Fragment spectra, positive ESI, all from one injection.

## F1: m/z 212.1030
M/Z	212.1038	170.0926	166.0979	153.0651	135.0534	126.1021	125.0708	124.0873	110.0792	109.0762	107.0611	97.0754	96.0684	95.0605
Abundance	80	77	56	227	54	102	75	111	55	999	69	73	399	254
annotation	C9H14N3O3+ (precursor)	C7H12N3O2+	C8H12N3O+	C7H9N2O2+ (piece *C(Cc1cncn1C)C(=O)O)	-	C6H12N3+	C6H9N2O+	C6H10N3+	-	C6H9N2+	C6H7N2+	C5H9N2+ (piece *Cc1cncn1C)	-	C5H7N2+ (piece *Cc1cncn1C)
Result: Likely N-Acetyl-3-methylhistidine, CC(=O)NC(Cc1cncn1C)C(=O)O (C9H13N3O3, [M+H]+). Likely class: Carboxylic acids and derivatives. Estimated probability 0.78. Eluted at 0.2 min.
Possible structures for C9H13N3O3 [M+H]+ (probability): N-Acetyl-3-methylhistidine, CC(=O)NC(Cc1cncn1C)C(=O)O 0.78; N-Acetyl-1-methyl-histidine, CC(=O)NC(Cc1cn(C)cn1)C(=O)O 0.03; something else 0.19

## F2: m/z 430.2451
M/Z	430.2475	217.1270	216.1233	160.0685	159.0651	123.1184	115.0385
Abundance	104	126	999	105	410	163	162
annotation	C21H36NO8+ (precursor)	-	C10H18NO4+	-	C7H11O4+ (piece *CCOC(=O)CCC(=O)OC)	-	C5H7O3+ (piece *C(=O)CCC(=O)OC)
Result: Likely COC(=O)CCC(=O)OCCN1C(C)(C)CC(OC(=O)CCC(=O)OC)CC1(C)C (C21H35NO8, [M+H]+). Likely class: Carboxylic acids and derivatives. Estimated probability 0.77. Eluted at 4.0 min.
Possible structures for C21H35NO8 [M+H]+ (probability): COC(=O)CCC(=O)OCCN1C(C)(C)CC(OC(=O)CCC(=O)OC)CC1(C)C 0.77; something else 0.23

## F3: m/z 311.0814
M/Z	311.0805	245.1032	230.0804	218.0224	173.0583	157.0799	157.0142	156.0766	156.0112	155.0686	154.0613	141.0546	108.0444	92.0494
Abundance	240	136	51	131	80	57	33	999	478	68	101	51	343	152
annotation	C12H15N4O4S+ (precursor)	C12H13N4O2+	-	C6H8N3O4S+ (piece *S(=O)(=O)Nc1cc(OC)nc(OC)n1)	-	-	-	C6H10N3O2+ (piece *Nc1cc(OC)nc(OC)n1)	C6H6NO2S+ (piece *S(=O)(=O)c1ccc(N)cc1)	-	C6H8N3O2+ (piece *Nc1cc(OC)nc(OC)n1)	C7H9O3+	C6H6NO+	C6H6N+ (piece *c1ccc(N)cc1)
Result: Likely Sulfadimethoxine, COc1cc(NS(=O)(=O)c2ccc(N)cc2)nc(OC)n1 (C12H14N4O4S, [M+H]+). Likely class: Benzene and substituted derivatives. Estimated probability 0.79. Eluted at 4.5 min.
Possible structures for C12H14N4O4S [M+H]+ (probability): Sulfadimethoxine, COc1cc(NS(=O)(=O)c2ccc(N)cc2)nc(OC)n1 0.79; sulphamoprine, COc1cc(OC)nc(NS(=O)(=O)c2ccc(N)cc2)n1 0.09; Sulfadoxine, COc1ncnc(NS(=O)(=O)c2ccc(N)cc2)c1OC 0.05; something else 0.07

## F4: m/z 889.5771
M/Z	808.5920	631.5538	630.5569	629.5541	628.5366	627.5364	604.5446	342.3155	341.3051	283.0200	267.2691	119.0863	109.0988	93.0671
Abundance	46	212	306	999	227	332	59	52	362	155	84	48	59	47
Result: The ion is C47H86O13P+. Eluted at 7.4 min.

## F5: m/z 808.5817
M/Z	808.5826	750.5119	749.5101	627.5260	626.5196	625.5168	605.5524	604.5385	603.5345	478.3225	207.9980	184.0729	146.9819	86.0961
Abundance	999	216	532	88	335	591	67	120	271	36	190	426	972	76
annotation	C44H84NNaO8P+ (precursor)	-	C41H75NaO8P+	-	-	-	C39H73O4+	-	-	-	C3H8NNaO6P+	-	C2H5NaO4P+	C5H12N+
Result: The ion is C44H84NNaO8P+. Likely class: Glycerophospholipids. Estimated probability 0.95. Eluted at 7.5 min.

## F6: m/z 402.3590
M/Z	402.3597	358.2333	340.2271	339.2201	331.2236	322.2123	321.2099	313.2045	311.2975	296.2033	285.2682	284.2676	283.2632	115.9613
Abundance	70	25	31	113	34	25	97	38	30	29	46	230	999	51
annotation	C23H48NO4+ (precursor)	-	-	-	-	-	-	-	-	-	-	-	C18H35O2+	-
Result: The ion is C23H48NO4+. A better scan would help confirm this. Estimated probability 0.94. Eluted at 7.5 min.

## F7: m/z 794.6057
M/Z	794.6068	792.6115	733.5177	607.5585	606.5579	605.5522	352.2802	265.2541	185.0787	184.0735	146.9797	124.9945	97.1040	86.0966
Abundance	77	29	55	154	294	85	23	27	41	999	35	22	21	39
annotation	C46H85NO7P+ (precursor)	-	-	-	C35H77NO4P+	C39H73O4+	-	-	-	-	-	-	-	-
Result: Ion formula probably C46H85NO7P+. This ion alone may not settle the call. Estimated probability 0.82. Eluted at 7.6 min.

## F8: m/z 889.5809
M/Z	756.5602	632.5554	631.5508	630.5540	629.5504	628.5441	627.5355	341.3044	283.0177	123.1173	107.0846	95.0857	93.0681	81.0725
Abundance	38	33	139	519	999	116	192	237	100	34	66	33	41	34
annotation	-	-	C37H75O7+	-	C41H73O4+	C41H72O4+•	C41H71O4+	C21H41O3+	-	-	-	-	-	-
Result: A weak lead: PI 38:3, C47H85O13P, [M+H]+. Estimated probability 0.57. Eluted at 7.7 min.

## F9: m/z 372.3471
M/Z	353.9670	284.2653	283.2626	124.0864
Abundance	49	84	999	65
annotation	-	-	C18H35O2+	-
Result: Likely 2-hexadecanoyloxyethyl-(2-hydroxyethyl)-dimethylazanium, CCCCCCCCCCCCCCCC(=O)OCC[N+](C)(C)CCO or a close isomer (C22H46NO3, [M]+). Estimated probability 0.72. Eluted at 7.7 min.
Possible structures for C22H46NO3 [M]+ (probability): 2-hexadecanoyloxyethyl-(2-hydroxyethyl)-dimethylazanium, CCCCCCCCCCCCCCCC(=O)OCC[N+](C)(C)CCO 0.72; something else 0.28

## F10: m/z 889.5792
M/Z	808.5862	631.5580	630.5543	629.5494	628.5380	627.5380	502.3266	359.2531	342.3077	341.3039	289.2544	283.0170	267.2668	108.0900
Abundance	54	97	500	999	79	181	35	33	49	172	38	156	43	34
annotation	-	-	-	C41H73O4+	-	-	-	-	-	C21H41O3+	-	-	-	-
Result: A weak lead: PI 38:3, C47H85O13P, [M+H]+. Estimated probability 0.58. Eluted at 7.8 min.

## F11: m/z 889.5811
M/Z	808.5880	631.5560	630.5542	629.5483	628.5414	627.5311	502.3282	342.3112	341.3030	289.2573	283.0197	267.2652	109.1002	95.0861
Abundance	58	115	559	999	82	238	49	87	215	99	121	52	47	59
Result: A weak lead: PI 38:3, C47H85O13P, [M+H]+. Eluted at 7.9 min.

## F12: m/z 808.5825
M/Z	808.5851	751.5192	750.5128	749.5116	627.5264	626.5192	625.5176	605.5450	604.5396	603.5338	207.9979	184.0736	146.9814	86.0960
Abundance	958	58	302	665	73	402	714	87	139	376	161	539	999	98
annotation	C44H84NNaO8P+ (precursor)	-	-	C41H75NaO8P+	-	-	-	-	-	-	C3H8NNaO6P+	-	C2H5NaO4P+	C5H12N+
Result: The ion is C44H84NNaO8P+. Likely class: Glycerophospholipids. Estimated probability 0.95. Eluted at 7.9 min.

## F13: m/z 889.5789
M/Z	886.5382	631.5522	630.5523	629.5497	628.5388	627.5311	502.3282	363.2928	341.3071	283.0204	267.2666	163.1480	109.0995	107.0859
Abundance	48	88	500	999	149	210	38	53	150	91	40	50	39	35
annotation	-	-	-	C41H73O4+	-	-	-	-	-	C8H12O9P+	-	C12H19+	-	-
Result: A weak lead: PI 38:3, C47H85O13P, [M+H]+. Estimated probability 0.57. Eluted at 7.9 min.

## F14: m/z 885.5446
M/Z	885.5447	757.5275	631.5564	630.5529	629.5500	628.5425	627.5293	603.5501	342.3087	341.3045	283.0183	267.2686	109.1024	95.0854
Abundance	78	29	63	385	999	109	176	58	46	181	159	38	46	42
annotation	C45H83NaO13P+ (precursor)	-	-	-	-	-	-	-	-	C21H41O3+	C6H13NaO9P+	-	-	C7H11+
Result: Likely formula C45H83O13P ([M+Na]+, ion C45H83NaO13P+). Likely class: Glycerophospholipids. A better scan would help confirm this. Estimated probability 0.88. Eluted at 8.3 min.

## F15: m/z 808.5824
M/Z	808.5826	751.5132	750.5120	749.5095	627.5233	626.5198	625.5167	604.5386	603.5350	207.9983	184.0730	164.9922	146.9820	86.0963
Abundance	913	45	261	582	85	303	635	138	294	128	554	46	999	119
annotation	C44H84NNaO8P+ (precursor)	-	-	C41H75NaO8P+	-	-	-	-	-	C3H8NNaO6P+	-	C2H7NaO5P+	C2H5NaO4P+	C5H12N+
Result: The ion is C44H84NNaO8P+. Likely class: Glycerophospholipids. Estimated probability 0.95. Eluted at 8.4 min.

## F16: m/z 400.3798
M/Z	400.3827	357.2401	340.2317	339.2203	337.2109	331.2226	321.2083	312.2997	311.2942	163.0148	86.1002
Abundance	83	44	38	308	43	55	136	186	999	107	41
annotation	C24H50NO3+ (precursor)	-	-	-	-	-	-	-	C20H39O2+	-	-
Result: The ion is C24H50NO3+. A better scan would help confirm this. Estimated probability 0.96. Eluted at 8.5 min.

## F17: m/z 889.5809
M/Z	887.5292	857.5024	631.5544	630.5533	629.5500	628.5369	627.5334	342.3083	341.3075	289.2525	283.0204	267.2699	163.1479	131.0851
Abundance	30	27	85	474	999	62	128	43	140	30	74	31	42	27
annotation	-	-	-	-	C41H73O4+	-	C41H71O4+	-	-	-	C8H12O9P+	-	C12H19+	-
Result: A weak lead: PI 38:3, C47H85O13P, [M+H]+. Estimated probability 0.57. Eluted at 8.5 min.

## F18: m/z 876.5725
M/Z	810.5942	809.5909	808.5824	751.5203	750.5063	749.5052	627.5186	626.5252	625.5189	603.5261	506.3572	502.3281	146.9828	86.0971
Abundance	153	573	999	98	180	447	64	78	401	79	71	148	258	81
annotation	-	C46H84NO8P+•	-	-	-	-	-	-	-	-	C24H54NNaO6P+	-	-	C5H12N+
Result: Ion formula probably C47H84NNaO10P+. This ion alone may not settle the call. Estimated probability 0.62. Eluted at 8.6 min.

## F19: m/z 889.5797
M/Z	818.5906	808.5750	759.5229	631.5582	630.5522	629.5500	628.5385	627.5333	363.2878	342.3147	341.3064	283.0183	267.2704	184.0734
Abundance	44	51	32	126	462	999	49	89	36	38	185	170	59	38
annotation	-	-	-	-	-	C41H73O4+	-	C41H71O4+	-	-	C21H41O3+	-	-	-
Result: A weak lead: PI 38:3, C47H85O13P, [M+H]+. Estimated probability 0.57. Eluted at 9.2 min.

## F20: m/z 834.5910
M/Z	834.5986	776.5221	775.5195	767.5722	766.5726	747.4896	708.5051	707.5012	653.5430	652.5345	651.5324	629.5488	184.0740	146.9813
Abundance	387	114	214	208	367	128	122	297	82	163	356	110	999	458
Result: Mass differences fit C3H9N to 775.5195. Eluted at 9.6 min.

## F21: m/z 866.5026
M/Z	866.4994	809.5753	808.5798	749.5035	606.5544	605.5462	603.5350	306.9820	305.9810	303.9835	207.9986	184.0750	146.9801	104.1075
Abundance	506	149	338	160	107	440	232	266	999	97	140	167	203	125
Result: Unknown. Eluted at 9.6 min.

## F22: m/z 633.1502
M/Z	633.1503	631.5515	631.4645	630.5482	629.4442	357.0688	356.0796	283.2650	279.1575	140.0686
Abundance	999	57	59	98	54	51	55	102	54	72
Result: Reads as siloxane background ion. A better scan would help confirm this. Estimated probability 0.93. Eluted at 9.7 min.

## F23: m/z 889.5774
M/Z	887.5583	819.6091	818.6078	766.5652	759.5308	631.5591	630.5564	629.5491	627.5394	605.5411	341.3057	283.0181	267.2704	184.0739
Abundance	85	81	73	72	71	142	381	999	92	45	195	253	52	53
annotation	-	-	-	-	C45H76O7P+	-	C41H74O4+•	C41H73O4+	-	-	C21H41O3+	-	-	-
Result: A weak lead: PI 38:3, C47H85O13P, [M+H]+. Estimated probability 0.56. Eluted at 9.7 min.

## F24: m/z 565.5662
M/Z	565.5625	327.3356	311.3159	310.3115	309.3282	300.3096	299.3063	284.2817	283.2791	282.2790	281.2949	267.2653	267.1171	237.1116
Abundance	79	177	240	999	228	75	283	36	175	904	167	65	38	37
annotation	C36H73N2O2+ (precursor)	-	-	C20H40NO+	-	-	C18H39N2O+	-	-	C18H36NO+	C18H37N2+	-	-	-
Result: Tentatively N-[2-(hexadecanoylamino)ethyl]octadecanamide, CCCCCCCCCCCCCCCCCC(=O)NCCNC(=O)CCCCCCCCCCCCCCC or a related isomer (C36H72N2O2, [M+H]+). Likely class: Fatty Acyls. Estimated probability 0.52. Eluted at 9.8 min.
Possible structures for C36H72N2O2 [M+H]+ (probability): N-[2-(hexadecanoylamino)ethyl]octadecanamide, CCCCCCCCCCCCCCCCCC(=O)NCCNC(=O)CCCCCCCCCCCCCCC 0.49; something else 0.51

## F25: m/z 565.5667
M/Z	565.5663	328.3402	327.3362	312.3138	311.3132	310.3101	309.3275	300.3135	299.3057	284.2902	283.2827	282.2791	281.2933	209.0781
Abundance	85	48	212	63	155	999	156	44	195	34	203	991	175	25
annotation	C36H73N2O2+ (precursor)	-	C20H43N2O+	-	-	C20H40NO+	C20H41N2+	-	C18H39N2O+	-	-	C18H36NO+	-	-
Result: Tentatively N-[2-(hexadecanoylamino)ethyl]octadecanamide, CCCCCCCCCCCCCCCCCC(=O)NCCNC(=O)CCCCCCCCCCCCCCC or a related isomer (C36H72N2O2, [M+H]+). Likely class: Fatty Acyls. Estimated probability 0.52. Eluted at 9.8 min.
Possible structures for C36H72N2O2 [M+H]+ (probability): N-[2-(hexadecanoylamino)ethyl]octadecanamide, CCCCCCCCCCCCCCCCCC(=O)NCCNC(=O)CCCCCCCCCCCCCCC 0.49; something else 0.51

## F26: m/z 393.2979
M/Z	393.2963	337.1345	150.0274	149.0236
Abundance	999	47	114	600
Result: Likely formula C22H42O4 ([M+Na]+, ion C22H42NaO4+). Eluted at 9.9 min.

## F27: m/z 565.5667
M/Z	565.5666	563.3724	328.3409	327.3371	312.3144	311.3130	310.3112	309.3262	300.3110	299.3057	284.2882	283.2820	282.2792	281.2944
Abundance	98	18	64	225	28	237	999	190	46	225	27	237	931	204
annotation	C36H73N2O2+ (precursor)	-	-	C20H43N2O+	-	-	C20H40NO+	C20H41N2+	-	C18H39N2O+	-	-	C18H36NO+	C18H37N2+
Result: Tentatively N-[2-(hexadecanoylamino)ethyl]octadecanamide, CCCCCCCCCCCCCCCCCC(=O)NCCNC(=O)CCCCCCCCCCCCCCC or a related isomer (C36H72N2O2, [M+H]+). Likely class: Fatty Acyls. Estimated probability 0.52. Eluted at 9.9 min.
Possible structures for C36H72N2O2 [M+H]+ (probability): N-[2-(hexadecanoylamino)ethyl]octadecanamide, CCCCCCCCCCCCCCCCCC(=O)NCCNC(=O)CCCCCCCCCCCCCCC 0.49; something else 0.51

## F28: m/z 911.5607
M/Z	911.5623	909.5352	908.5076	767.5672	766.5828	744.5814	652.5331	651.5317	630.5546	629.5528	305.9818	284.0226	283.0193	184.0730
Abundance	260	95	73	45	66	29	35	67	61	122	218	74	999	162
annotation	C47H85NaO13P+ (precursor)	-	-	-	-	-	-	-	-	C41H73O4+	-	-	C6H13NaO9P+	-
Result: Likely formula C47H85O13P ([M+Na]+, ion C47H85NaO13P+). Likely class: Glycerophospholipids. Estimated probability 0.89. Eluted at 9.9 min.

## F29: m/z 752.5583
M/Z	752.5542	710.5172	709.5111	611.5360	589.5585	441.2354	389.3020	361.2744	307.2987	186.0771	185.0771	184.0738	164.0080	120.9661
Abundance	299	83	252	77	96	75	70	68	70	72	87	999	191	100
annotation	C43H79NO7P+ (precursor)	-	-	-	-	-	-	C23H37O3+	C21H39O+	-	-	-	-	-
Result: Ion formula probably C43H79NO7P+. Likely class: Glycerophospholipids. A better scan would help confirm this. Estimated probability 0.87. Eluted at 10.0 min.

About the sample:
Mass spectrometer: maXis
This injection: blank or medium control
Material: food
Extract: ethanol
Method: C18 RP-UPLC, Bruker maXis Impact QTOF
Dataset: ONR - Human Diet - QTOF
Tags: food
